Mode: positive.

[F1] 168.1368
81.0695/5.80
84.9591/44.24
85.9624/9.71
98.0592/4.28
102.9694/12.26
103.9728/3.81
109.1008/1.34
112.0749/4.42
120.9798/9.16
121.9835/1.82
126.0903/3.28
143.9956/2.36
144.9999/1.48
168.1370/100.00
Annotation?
Ion formula C10H18NO+; adduct and structure open. A better scan would help confirm this. tR 3.5 min.

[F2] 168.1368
81.0693/1.57 = C6H9+ (C4H9NO lost)
84.0803/1.71 = C5H10N+ (C5H8O lost)
84.9591/19.60
85.9625/3.72
95.0848/1.66 = C7H11+ (C3H7NO lost)
97.0641/7.84 = C6H9O+ (C4H9N lost)
98.0593/13.99 = C5H8NO+ (C5H10 lost)
102.9695/5.84
109.1004/2.77 = C8H13+ (C2H5NO lost)
112.0748/13.68 = C6H10NO+ (C4H8 lost)
120.9796/3.78
126.0903/6.43 = C7H12NO+ (C3H6 lost)
126.1265/1.79 = C8H16N+ (C2H2O lost)
168.1370/100.00 = C10H18NO+ precursor
Annotation?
Ion formula C10H18NO+; adduct and structure open. Another ion of the same compound would help confirm this. tR 3.1 min.

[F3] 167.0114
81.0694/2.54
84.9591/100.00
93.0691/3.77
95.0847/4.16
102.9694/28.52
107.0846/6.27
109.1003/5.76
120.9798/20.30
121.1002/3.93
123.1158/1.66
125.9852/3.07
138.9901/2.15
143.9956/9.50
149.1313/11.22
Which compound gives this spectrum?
Likely calcium adduct ion: CaC5H7N2O2+. tR 2.9 min.

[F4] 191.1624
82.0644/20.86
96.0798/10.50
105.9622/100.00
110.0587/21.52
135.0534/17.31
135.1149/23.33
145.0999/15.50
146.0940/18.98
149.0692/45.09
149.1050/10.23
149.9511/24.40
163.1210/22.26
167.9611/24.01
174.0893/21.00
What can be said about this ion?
Best ion formula, uncertain: C10H23O3+. The call may need more than this one scan. tR 3.3 min.

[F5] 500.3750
81.0694/1.18
99.0800/4.06 = C6H11O+
101.0951/2.27
115.0743/17.80 = C6H11O2+
117.0901/100.00 = C6H13O2+
157.1206/1.69
175.1316/44.70 = C9H19O3+
233.1732/16.75 = C12H25O4+
251.1842/1.64
291.2134/4.43
332.8957/1.13
447.3412/2.42
456.1245/1.37
483.3461/8.60
Which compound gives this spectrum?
[M+NH4]+ of C24H50O9, probably PPG (8), CC(O)COC(C)COC(C)COC(C)COC(C)COC(C)COC(C)COC(C)CO. tR 3.7 min.
Structure candidates for C24H50O9 [M+NH4]+, most likely first: PPG (8), CC(O)COC(C)COC(C)COC(C)COC(C)COC(C)COC(C)COC(C)CO, p=0.77; OCCCOCCCOCCCOCCCOCCCOCCCOCCCOCCCO, p=0.05; CC(O)COC(C)COC(C)COC(C)COCC(C)OCC(C)OCC(C)OCC(C)O, p=0.04; not listed, p=0.14

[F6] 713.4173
81.0695/9.53 = C6H9+
84.0803/29.57 = C5H10N+
102.0905/8.70 = C5H12NO+
115.0381/8.73 = C5H7O3+
123.1159/26.86 = C9H15+
136.0746/18.84 = C8H10NO+
159.0640/26.51 = C7H11O4+
166.1579/7.67 = C11H20N+
202.1056/7.47 = C9H16NO4+
216.1215/100.00 = C10H18NO4+
285.1785/8.51 = C14H25N2O4+
298.1984/39.97 = C16H28NO4+
499.2972/15.15 = C25H43N2O8+
713.4178/46.46 = C36H61N2O12+ precursor
Best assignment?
Best ion formula, uncertain: C36H61N2O12+. tR 2.5 min.

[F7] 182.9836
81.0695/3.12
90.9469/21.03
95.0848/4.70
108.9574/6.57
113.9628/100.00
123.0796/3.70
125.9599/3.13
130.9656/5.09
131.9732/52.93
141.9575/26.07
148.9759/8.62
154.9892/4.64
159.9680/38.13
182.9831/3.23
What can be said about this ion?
Likely inorganic or metal-containing ion. tR 3.0 min.

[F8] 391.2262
86.0594/2.33
86.0959/8.63 = C5H12N+
105.9572/1.99
113.1038/2.14
149.0221/100.00 = C8H5O3+
167.0324/4.19 = C8H7O4+
177.0868/25.29 = C7H9N6+
193.1320/4.61 = C11H17N2O+ (C4H14N4O5 lost)
207.0974/15.66 = C8H11N6O+ (C7H20O5 lost)
221.1269/14.72 = C12H17N2O2+ (C3H14N4O4 lost)
264.1692/2.48
283.1466/4.70
Annotation?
[M+H]+ of C15H30N6O6, probably Hexa(methoxymethyl)melamine, COCN(COC)c1nc(N(COC)COC)nc(N(COC)COC)n1. Class: Organonitrogen compounds. tR 3.3 min.
Structure candidates for C15H30N6O6 [M+H]+, most likely first: Hexa(methoxymethyl)melamine, COCN(COC)c1nc(N(COC)COC)nc(N(COC)COC)n1, p=0.76; not listed, p=0.24

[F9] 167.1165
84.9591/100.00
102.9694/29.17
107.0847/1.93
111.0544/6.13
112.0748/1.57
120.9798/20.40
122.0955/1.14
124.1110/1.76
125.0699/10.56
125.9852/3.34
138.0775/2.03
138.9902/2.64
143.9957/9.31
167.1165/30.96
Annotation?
Best ion formula, uncertain: C9H15N2O+. A better scan would help confirm this. Some main peaks are unassigned, so the spectrum may be mixed. tR 2.6 min.

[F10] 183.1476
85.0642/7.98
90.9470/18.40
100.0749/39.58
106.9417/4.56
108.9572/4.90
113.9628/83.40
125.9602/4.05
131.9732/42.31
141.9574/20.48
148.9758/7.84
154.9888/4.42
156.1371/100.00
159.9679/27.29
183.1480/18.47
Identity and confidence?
Ion formula C10H19N2O+; adduct and structure open. A better scan would help confirm this. Some main peaks are unassigned, so the spectrum may be mixed. tR 2.7 min.

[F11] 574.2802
81.0694/15.55 = C6H9+
84.0802/16.15 = C5H10N+
86.0958/11.34 = C5H12N+
99.0432/25.20 = C5H7O2+
102.0907/11.43 = C5H12NO+
115.0380/13.39 = C5H7O3+
120.0795/5.88 = C8H10N+
123.1157/43.16 = C9H15+
159.0640/100.00 = C7H11O4+
216.1214/91.94 = C10H18NO4+
320.1302/5.97 = C13H22NO8+
360.1624/85.45 = C16H26NO8+
386.1760/4.86
574.2802/52.44 = C27H44NO12+ precursor
Best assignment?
Best ion formula, uncertain: C27H44NO12+. tR 2.9 min.

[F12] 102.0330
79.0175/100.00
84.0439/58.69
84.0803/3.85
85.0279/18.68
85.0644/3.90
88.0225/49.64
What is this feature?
Not annotated. tR 3.4 min.

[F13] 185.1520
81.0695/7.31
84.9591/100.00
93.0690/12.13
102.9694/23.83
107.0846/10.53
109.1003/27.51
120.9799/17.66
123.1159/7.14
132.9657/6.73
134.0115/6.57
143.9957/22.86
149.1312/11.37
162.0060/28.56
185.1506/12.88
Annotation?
Ion C11H21O2+, likely [M+H]+ of C11H20O2; structure open. Some main peaks are unassigned, so the spectrum may be mixed. tR 3.5 min.

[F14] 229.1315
91.0535/11.74 = C7H7+ (C7H10N2O lost)
105.0689/3.62 = C8H9+ (C6H8N2O lost)
151.0379/4.55
151.0853/11.65 = C8H11N2O+ (C6H6 lost)
162.0899/2.66 = C10H12NO+ (C4H5N lost)
163.0745/5.09
165.0897/6.99
170.0950/5.10 = C12H12N+ (C2H5NO lost)
177.0897/4.81
184.1106/8.31 = C13H14N+ (CH3NO lost)
187.1208/3.64 = C12H15N2+ (C2H2O lost)
211.0768/13.81
212.1046/4.79 = C14H14NO+ (NH3 lost)
229.1319/100.00 = C14H17N2O+ precursor
Identity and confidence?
Best ion formula, uncertain: C14H17N2O+. tR 3.3 min.

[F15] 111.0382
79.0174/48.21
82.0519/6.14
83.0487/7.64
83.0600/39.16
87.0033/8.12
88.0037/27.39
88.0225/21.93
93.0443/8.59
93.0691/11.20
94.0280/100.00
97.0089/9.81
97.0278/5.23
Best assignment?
Not annotated. tR 3.5 min.

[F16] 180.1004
93.0565/1.13
107.0719/1.03
108.0798/2.40
120.0433/6.37 = C7H6NO+ (C3H8O lost)
134.0589/1.22
137.0459/30.32 = C7H7NO2+•
152.0693/93.90 = C8H10NO2+ (C2H4 lost)
165.0771/25.90 = C9H11NO2+•
180.1003/100.00 = C10H14NO2+ precursor
What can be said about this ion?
Tentatively ethyl 4-(methylamino)benzoate, CCOC(=O)c1ccc(NC)cc1 (C10H13NO2, [M+H]+). Class: Benzene and substituted derivatives. tR 3.6 min.
Structure candidates for C10H13NO2 [M+H]+, most likely first: ethyl 4-(methylamino)benzoate, CCOC(=O)c1ccc(NC)cc1, p=0.54; not listed, p=0.46

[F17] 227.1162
86.0958/7.01
91.0534/3.06 = C7H7+ (C7H8N2O lost)
105.0692/2.07 = C8H9+ (C6H6N2O lost)
115.0380/7.00
121.0750/2.93 = C7H9N2+ (C7H6O lost)
149.0697/27.07 = C8H9N2O+ (C6H6 lost)
171.0909/1.78 = C11H11N2+ (C3H4O lost)
182.1523/3.20
195.1118/1.67
199.1213/2.08 = C13H15N2+ (CO lost)
210.0898/1.95 = C14H12NO+ (NH3 lost)
210.1257/2.82
212.1290/2.86
227.1163/100.00 = C14H15N2O+ precursor
Identity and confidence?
Best ion formula, uncertain: C14H15N2O+. tR 2.8 min.

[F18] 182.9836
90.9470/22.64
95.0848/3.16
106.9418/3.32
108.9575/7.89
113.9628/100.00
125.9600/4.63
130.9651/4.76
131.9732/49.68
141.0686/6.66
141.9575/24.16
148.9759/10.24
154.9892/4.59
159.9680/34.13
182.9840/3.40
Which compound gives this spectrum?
Likely inorganic or metal-containing ion. tR 3.4 min.

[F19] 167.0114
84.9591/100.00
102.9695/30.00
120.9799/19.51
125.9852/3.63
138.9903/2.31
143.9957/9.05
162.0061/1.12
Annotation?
Likely inorganic or metal-containing ion. tR 3.7 min.

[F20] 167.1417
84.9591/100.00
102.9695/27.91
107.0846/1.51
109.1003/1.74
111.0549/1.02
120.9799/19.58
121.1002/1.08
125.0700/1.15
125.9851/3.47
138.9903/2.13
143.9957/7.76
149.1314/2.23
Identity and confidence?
Ion formula C11H19O+; adduct and structure open. A better scan would help confirm this. Some main peaks are unassigned, so the spectrum may be mixed. tR 3.0 min.

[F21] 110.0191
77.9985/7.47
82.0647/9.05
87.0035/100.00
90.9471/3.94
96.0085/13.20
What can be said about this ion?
Likely magnesium adduct ion: MgC2H4N3O+. A better scan would help confirm this. tR 3.2 min.

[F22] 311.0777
92.0486/3.15 = C6H6N+
93.0565/0.89
108.0434/28.34 = C6H6NO+
110.0591/1.55
127.0490/1.99
154.0598/2.75 = C6H8N3O2+ (C6H7NO2S lost)
155.0676/3.81
156.0100/52.88 = C6H6NO2S+ (C6H9N3O2 lost)
156.0755/59.23 = C6H10N3O2+ (C6H5NO2S lost)
173.0568/3.36
218.0213/10.94 = C6H8N3O4S+ (C6H7N lost)
230.0778/3.15
245.1011/19.18 = C12H13N4O2+ (H2O2S lost)
311.0777/100.00 = C12H15N4O4S+ precursor
Identity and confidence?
[M+H]+ of C12H14N4O4S, probably Sulfadimethoxine, COc1cc(NS(=O)(=O)c2ccc(N)cc2)nc(OC)n1. tR 2.9 min.
Structure candidates for C12H14N4O4S [M+H]+, most likely first: Sulfadimethoxine, COc1cc(NS(=O)(=O)c2ccc(N)cc2)nc(OC)n1, p=0.79; sulphamoprine, COc1cc(OC)nc(NS(=O)(=O)c2ccc(N)cc2)n1, p=0.09; Sulfadoxine, COc1ncnc(NS(=O)(=O)c2ccc(N)cc2)c1OC, p=0.05; not listed, p=0.07

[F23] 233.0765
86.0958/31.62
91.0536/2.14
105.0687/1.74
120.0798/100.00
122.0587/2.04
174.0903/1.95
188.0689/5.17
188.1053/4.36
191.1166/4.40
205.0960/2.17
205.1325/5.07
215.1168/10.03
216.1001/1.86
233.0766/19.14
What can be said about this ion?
No annotation. tR 2.7 min.

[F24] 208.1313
84.9591/19.87
102.9694/5.92
120.0798/100.00 = C8H10N+ (C4H8O2 lost)
120.9798/3.15
125.9852/3.25
143.9957/10.17
162.0061/1.16
208.1312/15.66 = C12H18NO2+ precursor
What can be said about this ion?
Best ion formula, uncertain: C12H18NO2+. tR 3.3 min.

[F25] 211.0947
83.0486/1.91
86.0958/1.16
95.0483/1.08
98.0593/2.54
105.0327/55.71 = C7H5O+ benzoyl
149.0586/100.00 = C9H9O2+ (C2H6O2 lost)
Which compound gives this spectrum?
[M+H]+ of C11H14O4, probably 2-(2-Hydroxyethoxy)ethyl benzoate, O=C(OCCOCCO)c1ccccc1. Class: Benzene and substituted derivatives. tR 2.7 min.
Structure candidates for C11H14O4 [M+H]+, most likely first: 2-(2-Hydroxyethoxy)ethyl benzoate, O=C(OCCOCCO)c1ccccc1, p=0.75; not listed, p=0.25

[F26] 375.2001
82.0646/1.40
84.0803/100.00 = C5H10N+
86.0958/4.07 = C5H12N+
98.0958/1.44
115.0857/2.81
120.0799/32.06 = C8H10N+
141.1012/2.53
165.1013/2.44
211.1059/8.00 = C10H15N2O3+ (C9H12N2O lost)
217.1334/2.14
245.1278/1.57
343.2004/2.90
Which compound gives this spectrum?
Best ion formula, uncertain: C19H27N4O4+. tR 2.6 min.

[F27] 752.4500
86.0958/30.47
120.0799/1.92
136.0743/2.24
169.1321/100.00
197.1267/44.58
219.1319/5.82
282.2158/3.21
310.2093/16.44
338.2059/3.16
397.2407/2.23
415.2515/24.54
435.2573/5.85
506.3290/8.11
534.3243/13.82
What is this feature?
By mass alone: 169.1321 C9H17N2O+, 86.0958 C5H12N+. Often a marker: 86.0958 (leucine or isoleucine immonium); isomers are possible. tR 3.1 min.

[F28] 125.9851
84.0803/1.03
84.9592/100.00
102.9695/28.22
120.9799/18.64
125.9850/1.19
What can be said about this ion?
Likely calcium adduct ion: CaC3H4NO2+. tR 3.2 min.

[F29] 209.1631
84.0803/3.23 = C5H10N+ (C7H11NO lost)
84.9591/9.77
95.0850/2.37 = C7H11+ (C5H10N2O lost)
107.0845/3.66 = C8H11+ (C4H10N2O lost)
109.1007/3.33 = C8H13+ (C4H8N2O lost)
135.1158/2.39 = C10H15+ (C2H6N2O lost)
143.9953/2.71
149.1056/2.50 = C9H13N2+ (C3H8O lost)
149.1313/4.18 = C11H17+ (CH4N2O lost)
151.1101/3.77 = C10H15O+ (C2H6N2 lost)
153.1009/10.22 = C8H13N2O+ (C4H8 lost)
191.1409/3.89
194.1393/2.95 = C11H18N2O+•
209.1635/100.00 = C12H21N2O+ precursor
What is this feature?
Best ion formula, uncertain: C12H21N2O+. tR 3.2 min.
Structure candidates for C12H20N2O [M+H]+, most likely first: 2-(1-adamantyl)acetohydrazide, NNC(=O)CC12CC3CC(CC(C3)C1)C2, p=0.14; not listed, p=0.86

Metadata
Organism: Homo sapiens
Mass spectrometer: Q Exactive
Preparation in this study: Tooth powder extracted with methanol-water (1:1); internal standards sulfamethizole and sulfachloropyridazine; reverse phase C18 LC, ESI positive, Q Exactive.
This injection: material: tooth powder; extract: methanol-water (1:1); clinical group: no disease reported; method: C18 reverse phase, ESI positive, Q Exactive
Dataset: phase2 1000 teeth
Repository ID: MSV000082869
